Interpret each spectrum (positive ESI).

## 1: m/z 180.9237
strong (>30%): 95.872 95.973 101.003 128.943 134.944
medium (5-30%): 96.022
Likely inorganic or metal-containing ion. Confidence 0.65. tR 0.9 min.

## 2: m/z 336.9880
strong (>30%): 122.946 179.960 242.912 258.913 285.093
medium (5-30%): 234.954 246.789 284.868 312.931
Likely inorganic or metal-containing ion. Confidence 0.65. tR 1.1 min.

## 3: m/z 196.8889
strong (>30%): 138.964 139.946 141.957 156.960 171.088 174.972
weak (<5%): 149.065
Likely inorganic or metal-containing ion. Confidence 0.65. tR 1.3 min.

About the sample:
Acquired on: maXis
Study design: A library of natural product phytochemical standards was analysed by LC-MS/MS to build spectral library entries. Each well holds a pooled mixture of compounds from one library plate row, with no biological comparison.
Extract: methanol
Method: Bruker maXis qTOF, C18, positive ESI, data-dependent MS/MS
Run type: standard
Material: 8,8-Dimethyl-10H-pyrano[2,3-f]chromen-2,9-dione
Study: Pretwick Phytochemical Library (NIH)
